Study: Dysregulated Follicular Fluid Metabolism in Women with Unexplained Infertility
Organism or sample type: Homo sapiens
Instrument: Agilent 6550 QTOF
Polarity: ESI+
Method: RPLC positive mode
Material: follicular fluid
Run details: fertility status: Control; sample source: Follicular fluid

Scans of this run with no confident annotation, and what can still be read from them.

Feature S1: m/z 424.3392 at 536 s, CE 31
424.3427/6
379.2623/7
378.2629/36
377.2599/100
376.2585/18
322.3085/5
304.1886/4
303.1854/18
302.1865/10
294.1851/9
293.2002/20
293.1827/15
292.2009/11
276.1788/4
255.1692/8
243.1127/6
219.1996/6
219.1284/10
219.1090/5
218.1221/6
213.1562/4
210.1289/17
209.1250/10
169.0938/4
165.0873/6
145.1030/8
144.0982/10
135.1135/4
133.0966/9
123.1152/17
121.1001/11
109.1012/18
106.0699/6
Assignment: Tentative composition C25H46NO4+. This scan alone may not settle the call. Some main peaks are unassigned, so the spectrum may be mixed.

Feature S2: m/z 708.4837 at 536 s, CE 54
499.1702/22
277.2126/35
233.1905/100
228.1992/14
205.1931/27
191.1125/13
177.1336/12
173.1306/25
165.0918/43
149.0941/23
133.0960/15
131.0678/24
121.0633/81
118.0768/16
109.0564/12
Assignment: Tentative composition C36H70NO12+. This spectrum alone may not be enough to confirm it.

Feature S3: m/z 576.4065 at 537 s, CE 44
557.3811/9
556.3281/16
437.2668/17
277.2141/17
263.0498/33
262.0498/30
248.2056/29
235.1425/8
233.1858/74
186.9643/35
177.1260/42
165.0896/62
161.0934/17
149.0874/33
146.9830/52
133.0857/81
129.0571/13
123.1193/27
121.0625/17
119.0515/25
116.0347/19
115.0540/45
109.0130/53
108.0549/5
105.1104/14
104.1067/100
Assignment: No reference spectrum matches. No confident formula. Low-mass fragments fit 133.0857 C6H13O3+, 115.0540 C9H7+, 104.1067 C5H14NO+. Often a marker: 133.0857 (polyethylene glycol unit), 104.1067 (choline); isomers are possible.

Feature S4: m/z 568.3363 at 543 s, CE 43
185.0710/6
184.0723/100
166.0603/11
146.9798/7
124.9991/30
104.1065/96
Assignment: Ion C30H51NO7P+, likely [M+H]+ of C30H50NO7P; structure open. Likely class: Glycerophospholipids.
Peak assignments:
184.0723 = C5H15NO4P+
124.9991 = C2H6O4P+
104.1065 = C5H14NO+

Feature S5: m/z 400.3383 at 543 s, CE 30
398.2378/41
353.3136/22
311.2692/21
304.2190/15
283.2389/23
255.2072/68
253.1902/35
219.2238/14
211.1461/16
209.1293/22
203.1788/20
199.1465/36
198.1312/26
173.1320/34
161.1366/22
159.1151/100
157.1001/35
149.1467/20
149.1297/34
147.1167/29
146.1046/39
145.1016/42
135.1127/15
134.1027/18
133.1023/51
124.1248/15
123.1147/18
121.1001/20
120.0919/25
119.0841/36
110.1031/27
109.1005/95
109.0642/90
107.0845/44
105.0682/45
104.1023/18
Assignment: Tentative composition C23H46NO4+. This scan alone may not settle the call.

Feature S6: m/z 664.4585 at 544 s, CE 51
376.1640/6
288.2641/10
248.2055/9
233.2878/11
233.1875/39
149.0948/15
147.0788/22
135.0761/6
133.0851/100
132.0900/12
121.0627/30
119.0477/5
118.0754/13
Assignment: Tentative composition C34H66NO11+.
Chance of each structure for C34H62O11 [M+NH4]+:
Oxtoxynol-10, CC(C)(C)CC(C)(C)c1ccc(OCCOCCOCCOCCOCCOCCOCCOCCOCCOCCO)cc1 0.30
none of these 0.70
Peak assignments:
233.1875 = C16H25O+
149.0948 = C10H13O+
147.0788 = C10H11O+
133.0851 = C6H13O3+
119.0477 = C8H7O+

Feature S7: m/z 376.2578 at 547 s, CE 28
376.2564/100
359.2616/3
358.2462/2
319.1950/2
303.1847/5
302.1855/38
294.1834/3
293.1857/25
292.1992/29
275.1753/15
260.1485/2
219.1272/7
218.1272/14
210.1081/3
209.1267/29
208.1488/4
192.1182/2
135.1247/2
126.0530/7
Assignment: Tentatively CC(C)(C)C(=O)Nc1cc(NC(=O)C(C)(C)C)cc(NC(=O)C(C)(C)C)c1 (C21H33N3O3, [M+H]+). Likely class: Benzene and substituted derivatives.
Chance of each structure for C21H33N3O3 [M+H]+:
CC(C)(C)C(=O)Nc1cc(NC(=O)C(C)(C)C)cc(NC(=O)C(C)(C)C)c1 0.52
none of these 0.48
Peak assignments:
376.2564 = C21H34N3O3+ (precursor)
358.2462 = C21H32N3O2+ loss of H2O
294.1834 = C20H24NO+ loss of CH10N2O2
293.1857 = C19H23N3+•
292.1992 = C16H26N3O2+ loss of C5H8O
218.1272 = C12H16N3O+
209.1267 = C11H17N2O2+

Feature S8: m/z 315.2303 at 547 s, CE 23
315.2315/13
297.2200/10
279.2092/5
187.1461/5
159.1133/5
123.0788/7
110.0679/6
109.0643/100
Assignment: Tentatively progesterone, CC(=O)C1CCC2C3CCC4=CC(=O)CCC4(C)C3CCC12C (C21H30O2, [M+H]+). Likely class: Steroids and steroid derivatives.
Chance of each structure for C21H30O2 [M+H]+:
progesterone, CC(=O)C1CCC2C3CCC4=CC(=O)CCC4(C)C3CCC12C 0.58
C=C1CCC(O)CC1=CC=C1CCCC2(C)C(C(C)=O)CCC12 0.08
CC(=O)C1CCC2C1CCC1(C)C2CCC2=CC(=O)CCC21C 0.07
CC(C)C12CCC3C(CCC4=CC(=O)CCC43C)C1CCC2=O 0.04
none of these 0.23
Peak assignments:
315.2315 = C21H31O2+ (precursor)
297.2200 = C21H29O+ loss of H2O
279.2092 = C21H27+ loss of 2 H2O
187.1461 = C14H19+
123.0788 = C8H11O+
109.0643 = C7H9O+

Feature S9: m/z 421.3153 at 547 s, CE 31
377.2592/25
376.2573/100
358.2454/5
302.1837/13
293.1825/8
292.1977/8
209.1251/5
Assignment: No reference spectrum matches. Formula candidates: C23H41N4O3+, score 0.28. Losses from the precursor: C2H7N to 376.2573.

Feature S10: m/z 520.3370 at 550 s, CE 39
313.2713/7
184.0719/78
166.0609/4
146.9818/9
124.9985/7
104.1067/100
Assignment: Ion C26H51NO7P+, likely [M+H]+ of C26H50NO7P; structure open. Likely class: Glycerophospholipids.
Peak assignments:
313.2713 = C19H37O3+
184.0719 = C5H15NO4P+
166.0609 = C5H13NO3P+
124.9985 = C2H6O4P+
104.1067 = C5H14NO+

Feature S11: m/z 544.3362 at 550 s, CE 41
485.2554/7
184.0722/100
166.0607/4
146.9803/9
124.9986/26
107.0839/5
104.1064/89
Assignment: Probably LPC 20:4, C28H50NO7P, as [M+H]+.
Peak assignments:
184.0722 = C5H15NO4P+
124.9986 = C2H6O4P+
107.0839 = C8H11+
104.1064 = C5H14NO+

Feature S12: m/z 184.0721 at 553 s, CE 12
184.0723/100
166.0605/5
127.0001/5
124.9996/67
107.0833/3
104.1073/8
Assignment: The ion is C5H15NO4P+. This scan alone may not settle the call.
Peak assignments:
184.0723 = C5H15NO4P+ (precursor)
124.9996 = C2H6O4P+ loss of C3H9N
104.1073 = C5H14NO+ loss of HPO3

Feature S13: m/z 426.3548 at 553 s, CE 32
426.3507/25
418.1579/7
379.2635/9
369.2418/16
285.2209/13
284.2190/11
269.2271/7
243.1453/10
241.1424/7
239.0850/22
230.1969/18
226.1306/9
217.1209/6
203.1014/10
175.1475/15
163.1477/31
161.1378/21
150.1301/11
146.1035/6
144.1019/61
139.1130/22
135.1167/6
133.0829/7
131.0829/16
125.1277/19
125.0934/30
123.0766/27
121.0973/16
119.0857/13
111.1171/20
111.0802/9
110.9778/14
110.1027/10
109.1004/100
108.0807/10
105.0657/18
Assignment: Tentative composition C25H48NO4+.

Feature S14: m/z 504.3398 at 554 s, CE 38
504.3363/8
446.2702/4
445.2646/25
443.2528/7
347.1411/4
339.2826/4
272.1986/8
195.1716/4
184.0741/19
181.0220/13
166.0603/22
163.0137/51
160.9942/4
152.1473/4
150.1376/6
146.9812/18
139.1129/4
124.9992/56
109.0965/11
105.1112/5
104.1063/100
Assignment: Probably LPC O-16:0, C24H52NO6P, as [M+Na]+. Another ion of the same compound would help confirm this.
Peak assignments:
504.3363 = C24H52NNaO6P+ (precursor)
445.2646 = C21H43NaO6P+ loss of C3H9N
272.1986 = C18H26NO+
195.1716 = C11H24NaO+
181.0220 = C3H11NaO5P+
146.9812 = C2H5NaO4P+
104.1063 = C5H14NO+

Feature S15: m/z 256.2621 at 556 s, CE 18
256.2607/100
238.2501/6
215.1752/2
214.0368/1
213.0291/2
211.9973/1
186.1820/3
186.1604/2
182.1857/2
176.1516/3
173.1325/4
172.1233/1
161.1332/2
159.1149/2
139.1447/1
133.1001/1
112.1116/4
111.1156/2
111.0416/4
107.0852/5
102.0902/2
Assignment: Tentative composition C16H34NO+. May be an in-source fragment.

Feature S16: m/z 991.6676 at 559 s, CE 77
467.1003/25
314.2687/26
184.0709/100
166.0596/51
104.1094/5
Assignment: Tentatively the lipid LPC 16:0 (C24H50NO7P, [2M+H]+). Another ion of the same compound would help confirm this.
Peak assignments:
314.2687 = C21H34N2+•
184.0709 = C9H12O4+•
